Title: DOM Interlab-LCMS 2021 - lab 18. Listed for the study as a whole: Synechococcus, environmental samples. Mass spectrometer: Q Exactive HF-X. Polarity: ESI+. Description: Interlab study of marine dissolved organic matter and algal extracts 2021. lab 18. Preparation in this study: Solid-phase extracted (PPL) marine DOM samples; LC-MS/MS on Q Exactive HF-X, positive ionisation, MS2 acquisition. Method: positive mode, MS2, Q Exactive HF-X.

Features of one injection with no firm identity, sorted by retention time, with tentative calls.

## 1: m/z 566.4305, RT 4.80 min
    96.081=0.10 = C6H10N+
    114.092=0.35 = C6H12NO+
    209.165=0.33 = C12H21N2O+
    226.192=0.13 = C12H24N3O+
    228.160=0.16 = C12H22NO3+
    322.249=0.29 = C18H32N3O2+
    435.333=0.22 = C24H43N4O3+
    548.418=0.33 = C30H54N5O4+ (H2O lost)
    549.422=0.12
    566.428=1.00 = precursor
Annotation: [M+H]+ of C30H55N5O5; best candidate, uncertain: O=C1CCCCCNC(=O)CCCCCNC(=O)CCCCCNC(=O)CCCCCNC(=O)CCCCCN1. (p = 0.57).
Possible structures for C30H55N5O5 [M+H]+ (probability): O=C1CCCCCNC(=O)CCCCCNC(=O)CCCCCNC(=O)CCCCCNC(=O)CCCCCN1, p=57%; not listed, p=43%

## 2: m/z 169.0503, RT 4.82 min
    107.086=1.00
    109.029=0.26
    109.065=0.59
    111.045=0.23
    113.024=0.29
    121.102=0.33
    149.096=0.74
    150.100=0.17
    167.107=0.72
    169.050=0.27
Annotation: Likely formula C8H8O4 ([M+H]+, ion C8H9O4+).

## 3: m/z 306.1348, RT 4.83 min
    121.065=0.44 = C8H9O+
    131.049=0.18 = C9H7O+
    149.060=0.17 = C9H9O2+
    163.076=0.10 = C10H11O2+
    166.086=0.10 = C9H12NO2+
    186.092=0.09 = C12H12NO+
    206.118=0.27 = C12H16NO2+
    246.113=0.72 = C14H16NO3+ (C2H4O2 lost)
    304.191=0.11
    306.134=1.00 = precursor
Annotation: Ion formula probably C16H20NO5+. (p = 0.82)

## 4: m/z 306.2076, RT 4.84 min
    121.065=0.42 = C8H9O+
    131.049=0.16 = C9H7O+
    149.060=0.25 = C9H9O2+
    163.076=0.11 = C10H11O2+
    166.087=0.12 = C9H12NO2+
    201.091=0.08
    206.118=0.35 = C12H16NO2+
    246.113=0.66
    304.191=0.10
    306.206=1.00 = precursor
Annotation: The ion is C18H28NO3+. (p = 0.99)

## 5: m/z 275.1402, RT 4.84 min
    114.092=0.92 = C6H12NO+
    201.091=0.15 = C13H13O2+ (C2H6N2O lost)
    215.071=0.17 = C13H11O3+ (C2H8N2 lost)
    215.107=0.23 = C14H15O2+ (CH4N2O lost)
    228.090=0.20 = C13H12N2O2+•
    229.098=0.21 = C13H13N2O2+ (C2H6O lost)
    242.105=0.27 = C14H14N2O2+•
    257.129=0.93 = C15H17N2O2+ (H2O lost)
    273.168=1.00
    275.140=0.81 = precursor
Annotation: Ion formula probably C15H19N2O3+. This spectrum alone may not be enough to confirm it. (p = 0.55)

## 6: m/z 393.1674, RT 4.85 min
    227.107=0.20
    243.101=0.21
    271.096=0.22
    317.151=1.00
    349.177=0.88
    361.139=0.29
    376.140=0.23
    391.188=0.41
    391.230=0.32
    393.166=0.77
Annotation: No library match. Formula: undetermined. Neutral losses: NH3 to 376.140, CH4O to 361.139, CO2 to 349.177.

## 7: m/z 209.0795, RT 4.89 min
    59.050=0.23 = C3H7O+
    73.066=0.44 = C4H9O+
    135.081=0.13 = C9H11O+ (H3NaO3 lost)
    147.081=0.12
    149.060=0.19 = C9H9O2+ (H5NaO2 lost)
    149.096=0.19
    151.076=0.17 = C9H11O2+ (H3NaO2 lost)
    163.076=0.11
    207.102=0.16
    209.079=1.00 = precursor
Annotation: Ion formula probably C9H14NaO4+. (p = 0.53)

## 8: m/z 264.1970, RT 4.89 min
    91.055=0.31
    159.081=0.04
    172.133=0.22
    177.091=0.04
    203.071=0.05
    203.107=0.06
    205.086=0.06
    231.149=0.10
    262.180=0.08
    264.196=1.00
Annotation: Likely formula C16H26NO2 ([M]+, ion C16H26NO2+).

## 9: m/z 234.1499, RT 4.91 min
    139.075=0.07 = C8H11O2+ (C6H9N lost)
    145.101=0.06 = C11H13+ (C3H7NO2 lost)
    147.081=0.06 = C10H11O+ (C4H9NO lost)
    159.081=0.06 = C11H11O+ (C3H9NO lost)
    167.070=0.07
    173.096=0.09 = C12H13O+ (C2H7NO lost)
    175.076=0.11 = C11H11O2+ (C3H9N lost)
    175.087=0.06
    189.091=0.07 = C12H13O2+ (C2H7N lost)
    234.149=1.00 = precursor
Annotation: Ion formula probably C14H20NO2+. (p = 0.84)

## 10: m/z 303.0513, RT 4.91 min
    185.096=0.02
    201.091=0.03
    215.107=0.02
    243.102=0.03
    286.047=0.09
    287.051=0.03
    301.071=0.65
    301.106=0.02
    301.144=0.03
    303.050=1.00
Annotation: Ion formula probably C15H11O7+.

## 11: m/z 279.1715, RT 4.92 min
    55.055=0.06 = C4H7+
    72.081=0.72 = C4H10N+
    120.081=0.88 = C8H10N+
    121.084=0.06
    132.102=0.15 = C6H14NO2+
    149.024=0.16 = C8H5O3+
    180.102=1.00 = C10H14NO2+ (C5H9NO lost)
    181.106=0.09
    219.102=0.07 = C13H15O3+ (C2H8N2 lost)
    279.171=0.19 = precursor
Annotation: [M+H]+ of C15H22N2O3; a weak lead is COC(=O)C(Cc1ccccc1)NC(=O)C(N)C(C)C or something close to it. Class: Carboxylic acids and derivatives. (p = 0.56).
Possible structures for C15H22N2O3 [M+H]+ (probability): COC(=O)C(Cc1ccccc1)NC(=O)C(N)C(C)C, p=56%; methyl 2-(2-aminopentanoylamino)-3-phenylpropanoate, CCCC(N)C(=O)NC(Cc1ccccc1)C(=O)OC, p=8%; not listed, p=36%

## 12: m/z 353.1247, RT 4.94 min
    189.091=0.69 = C12H13O2+
    203.107=0.71 = C13H15O2+
    320.112=1.00
    321.145=0.73
    322.129=0.75
    334.128=0.65
    336.144=0.76
    351.156=0.78
    351.194=0.97
    353.121=0.77 = precursor
Annotation: Ion formula probably C17H21O8+. (p = 0.81)

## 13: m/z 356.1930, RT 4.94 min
    59.050=0.13 = C3H7O+
    89.060=0.05 = C4H9O2+
    117.055=1.00 = C5H9O3+
    118.058=0.05
    161.081=0.08 = C7H13O4+
    277.108=0.04
    321.133=0.04
    339.164=0.04
    354.228=0.10
    356.189=0.05 = precursor
Annotation: Ion formula probably C14H30NO9+. (p = 0.57).
Possible structures for C14H26O9 [M+NH4]+ (probability): O=C(O)CCOCCOCCOCCOCCOCCC(=O)O, p=29%; not listed, p=71%

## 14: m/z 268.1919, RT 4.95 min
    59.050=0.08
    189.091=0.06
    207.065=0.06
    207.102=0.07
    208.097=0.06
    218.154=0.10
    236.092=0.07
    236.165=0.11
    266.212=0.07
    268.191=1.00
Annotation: The ion is C15H26NO3+.

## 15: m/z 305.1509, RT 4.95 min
    98.061=1.00 = C5H8NO+
    99.064=0.05
    120.081=0.05 = C8H10N+
    173.096=0.04 = C12H13O+
    201.091=0.05 = C13H13O2+
    217.086=0.04 = C13H13O3+ (C3H8N2O lost)
    245.081=0.05 = C14H13O4+ (C2H8N2 lost)
    245.129=0.58 = C14H17N2O2+ (C2H4O2 lost)
    246.132=0.08
    305.151=0.74 = precursor
Annotation: Likely formula C16H20N2O4 ([M+H]+, ion C16H21N2O4+). Class: Carboxylic acids and derivatives. (p = 0.75).
Possible structures (probability): CNC(CCC(=O)O)C(=O)NC(Cc1ccccc1)C(=O)OC as [M+H-H2O]+, p=8%; COC(=O)C(Cc1ccccc1)NC(=O)C1CCC(=O)N1C as [M+H]+ (in silico), p=3%; not listed, p=89%
